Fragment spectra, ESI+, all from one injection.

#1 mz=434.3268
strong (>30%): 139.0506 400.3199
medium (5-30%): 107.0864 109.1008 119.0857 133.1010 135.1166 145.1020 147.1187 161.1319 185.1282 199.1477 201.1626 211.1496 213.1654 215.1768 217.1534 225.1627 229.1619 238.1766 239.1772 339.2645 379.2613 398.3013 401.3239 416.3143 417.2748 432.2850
Low-mass fragments fit 161.1319 C12H17+, 139.0506 C6H7N2O2+, 135.1166 C10H15+, 133.1010 C10H13+, 119.0857 C9H11+, 109.1008 C8H13+. No formula scored well. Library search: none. RT 5.3 min.

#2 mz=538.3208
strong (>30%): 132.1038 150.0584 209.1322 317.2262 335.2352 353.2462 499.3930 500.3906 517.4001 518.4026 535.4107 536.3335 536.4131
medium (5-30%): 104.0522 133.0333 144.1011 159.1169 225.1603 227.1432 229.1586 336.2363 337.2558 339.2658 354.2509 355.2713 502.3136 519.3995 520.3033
Low-mass fragments fit 159.1169 C12H15+. No formula scored well. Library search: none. RT 5.0 min.

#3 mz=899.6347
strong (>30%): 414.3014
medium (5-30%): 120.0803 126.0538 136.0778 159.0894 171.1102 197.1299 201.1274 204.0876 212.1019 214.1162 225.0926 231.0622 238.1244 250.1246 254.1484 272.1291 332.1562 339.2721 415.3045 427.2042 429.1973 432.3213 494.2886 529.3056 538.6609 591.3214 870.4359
Ion formula probably C52H87N2O10+. RT 5.4 min.
Annotated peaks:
120.0803 = C8H10N+
201.1274 = C14H17O+
272.1291 = C16H18NO3+
414.3014 = C26H40NO3+
427.2042 = C32H27O+
429.1973 = C30H25N2O+
494.2886 = C30H40NO5+

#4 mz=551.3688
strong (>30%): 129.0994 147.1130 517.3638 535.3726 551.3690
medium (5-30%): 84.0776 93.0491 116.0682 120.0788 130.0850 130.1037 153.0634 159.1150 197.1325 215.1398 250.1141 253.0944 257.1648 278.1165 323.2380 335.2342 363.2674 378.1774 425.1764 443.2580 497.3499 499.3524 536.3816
Low-mass fragments fit 147.1130 C6H15N2O2+. No formula scored well. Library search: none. RT 3.4 min.

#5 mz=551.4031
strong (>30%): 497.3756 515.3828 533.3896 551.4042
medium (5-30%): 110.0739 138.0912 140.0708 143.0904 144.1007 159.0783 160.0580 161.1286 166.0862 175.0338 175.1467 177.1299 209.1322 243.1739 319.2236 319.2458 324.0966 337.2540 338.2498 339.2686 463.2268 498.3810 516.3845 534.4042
Ion C31H55N2O6+, likely [M+H]+ of C31H54N2O6; structure open. RT 4.5 min.

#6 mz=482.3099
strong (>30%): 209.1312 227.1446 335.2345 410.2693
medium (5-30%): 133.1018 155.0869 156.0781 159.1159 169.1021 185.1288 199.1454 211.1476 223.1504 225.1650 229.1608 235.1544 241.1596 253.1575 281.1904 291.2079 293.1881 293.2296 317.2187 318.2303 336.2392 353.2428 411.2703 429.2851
Low-mass fragments fit 133.1018 C10H13+. No formula scored well. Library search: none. RT 3.9 min.

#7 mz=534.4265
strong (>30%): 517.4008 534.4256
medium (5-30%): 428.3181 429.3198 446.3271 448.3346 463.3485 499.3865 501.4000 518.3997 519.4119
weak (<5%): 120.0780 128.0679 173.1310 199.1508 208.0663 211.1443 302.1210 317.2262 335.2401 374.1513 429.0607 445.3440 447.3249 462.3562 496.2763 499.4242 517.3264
Ion formula probably C31H56N3O4+. RT 3.7 min.

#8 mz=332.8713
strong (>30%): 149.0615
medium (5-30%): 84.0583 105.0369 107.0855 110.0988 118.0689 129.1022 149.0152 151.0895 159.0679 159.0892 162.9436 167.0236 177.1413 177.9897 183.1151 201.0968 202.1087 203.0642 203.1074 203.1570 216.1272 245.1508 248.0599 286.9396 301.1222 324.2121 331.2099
Low-mass fragments fit 129.1022 C6H13N2O+, 107.0855 C8H11+. No formula scored well. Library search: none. RT 3.6 min.

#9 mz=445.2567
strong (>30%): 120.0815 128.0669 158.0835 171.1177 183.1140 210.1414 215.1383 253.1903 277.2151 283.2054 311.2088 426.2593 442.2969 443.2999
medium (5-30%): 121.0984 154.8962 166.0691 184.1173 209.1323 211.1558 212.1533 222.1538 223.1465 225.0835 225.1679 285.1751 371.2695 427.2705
Neutral losses: C6H10O5 to 283.2054. No formula scored well. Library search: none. RT 4.1 min.

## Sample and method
Organism or sample type: Mus musculus
Mass spectrometer: impact
Health: healthy
Extract: methanol-water (1:1)
Method: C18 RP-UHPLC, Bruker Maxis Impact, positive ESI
Material: caecum tissue
Study: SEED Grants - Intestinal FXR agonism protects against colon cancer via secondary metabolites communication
